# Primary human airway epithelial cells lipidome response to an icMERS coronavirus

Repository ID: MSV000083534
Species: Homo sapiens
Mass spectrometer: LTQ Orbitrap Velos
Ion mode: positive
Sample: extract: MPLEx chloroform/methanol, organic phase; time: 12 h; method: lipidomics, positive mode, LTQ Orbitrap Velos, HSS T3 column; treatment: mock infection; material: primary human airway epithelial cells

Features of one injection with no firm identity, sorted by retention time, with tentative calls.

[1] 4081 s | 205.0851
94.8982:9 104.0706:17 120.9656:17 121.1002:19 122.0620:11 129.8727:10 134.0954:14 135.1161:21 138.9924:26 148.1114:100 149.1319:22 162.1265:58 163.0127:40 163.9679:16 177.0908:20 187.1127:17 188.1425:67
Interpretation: Ion formula probably C12H13O3+. The call may need more than this one scan.

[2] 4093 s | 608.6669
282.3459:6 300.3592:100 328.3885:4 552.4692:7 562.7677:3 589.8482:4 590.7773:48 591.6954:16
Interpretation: Ion formula probably C41H86NO+.

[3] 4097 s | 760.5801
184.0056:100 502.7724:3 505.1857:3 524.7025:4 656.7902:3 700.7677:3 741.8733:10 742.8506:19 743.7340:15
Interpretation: Ion formula probably C42H83NO8P+. This scan alone may not settle the call.

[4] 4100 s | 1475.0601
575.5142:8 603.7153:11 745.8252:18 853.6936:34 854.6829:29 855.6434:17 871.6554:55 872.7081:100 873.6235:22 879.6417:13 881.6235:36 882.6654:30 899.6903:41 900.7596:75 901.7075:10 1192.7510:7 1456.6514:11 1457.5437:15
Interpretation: Ion formula probably C81H154NO17P2+. This ion alone may not settle the call. Much of the strong signal is not assigned to this ion.

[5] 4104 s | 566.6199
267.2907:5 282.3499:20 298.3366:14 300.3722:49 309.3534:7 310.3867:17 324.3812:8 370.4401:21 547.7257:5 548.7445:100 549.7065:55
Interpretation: Ion formula probably C38H80NO+. This scan alone may not settle the call.

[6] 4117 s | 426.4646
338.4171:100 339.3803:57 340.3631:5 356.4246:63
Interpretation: The ion is C28H60NO+. This scan alone may not settle the call. Much of the strong signal is not assigned to this ion.

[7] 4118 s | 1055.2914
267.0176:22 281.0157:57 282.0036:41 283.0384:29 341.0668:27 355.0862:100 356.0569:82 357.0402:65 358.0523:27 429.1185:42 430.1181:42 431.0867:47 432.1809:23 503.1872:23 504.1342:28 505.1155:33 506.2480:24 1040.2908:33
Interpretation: Likely siloxane background ion. This scan alone may not settle the call.

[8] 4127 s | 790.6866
467.5349:4 491.4831:5[C33H63O2+] 493.5231:5 495.5365:6 517.5087:4 519.5126:25[C35H67O2+] 521.5261:100[C35H69O2+] 522.2582:5 545.5415:13 547.5505:14 549.5779:18 573.5419:5[C35H73O5+] 605.6441:34 742.9113:3 773.0532:4 773.8269:13
Interpretation: Ion formula probably C49H92NO6+.

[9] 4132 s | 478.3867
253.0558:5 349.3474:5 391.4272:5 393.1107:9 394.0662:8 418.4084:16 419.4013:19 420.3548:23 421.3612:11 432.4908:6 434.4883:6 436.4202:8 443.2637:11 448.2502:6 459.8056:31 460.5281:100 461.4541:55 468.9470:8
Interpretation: The ion is C29H52NO4+. This scan alone may not settle the call. Much of the strong signal is not assigned to this ion.

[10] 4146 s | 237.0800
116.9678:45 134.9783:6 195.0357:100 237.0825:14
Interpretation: Reads as calcium adduct ion (CaC8H21O3S+).

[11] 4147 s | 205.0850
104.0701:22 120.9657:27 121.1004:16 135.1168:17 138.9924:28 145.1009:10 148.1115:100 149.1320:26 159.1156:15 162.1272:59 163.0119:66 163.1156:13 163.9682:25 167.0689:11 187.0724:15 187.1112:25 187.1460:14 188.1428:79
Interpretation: Ion formula probably C12H13O3+. The call may need more than this one scan.

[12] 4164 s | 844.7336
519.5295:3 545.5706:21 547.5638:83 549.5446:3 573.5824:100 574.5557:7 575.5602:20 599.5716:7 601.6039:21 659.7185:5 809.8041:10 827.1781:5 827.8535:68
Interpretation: Ion formula probably C53H98NO6+.

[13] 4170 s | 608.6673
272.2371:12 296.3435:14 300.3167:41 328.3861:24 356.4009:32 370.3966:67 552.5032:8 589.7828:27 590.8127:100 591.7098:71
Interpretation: Ion formula probably C41H86NO+.

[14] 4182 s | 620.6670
97.1011:1 284.2944:10[C18H38NO+] 284.3298:1 285.2976:1 312.3256:16[C20H42NO+] 313.3289:3 322.3461:1 326.3411:1 340.3568:25[C22H46NO+] 341.3597:4 620.6688:100[precursor]
Interpretation: Ion formula probably C42H86NO+.
Possible structures for C42H85NO [M+H]+ (probability): N-icosyldocosanamide, CCCCCCCCCCCCCCCCCCCCCC(=O)NCCCCCCCCCCCCCCCCCCCC (0.30) | N-docosylicosanamide, CCCCCCCCCCCCCCCCCCCCCCNC(=O)CCCCCCCCCCCCCCCCCCC (0.12) | N-tetracosyloctadecanamide, CCCCCCCCCCCCCCCCCCCCCCCCNC(=O)CCCCCCCCCCCCCCCCC (0.06) | something else (0.52)

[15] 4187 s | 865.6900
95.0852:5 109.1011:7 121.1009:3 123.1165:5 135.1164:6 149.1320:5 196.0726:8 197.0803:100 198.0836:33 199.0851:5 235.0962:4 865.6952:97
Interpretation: Small ions: 135.1164 C10H15+, 109.1011 C8H13+.
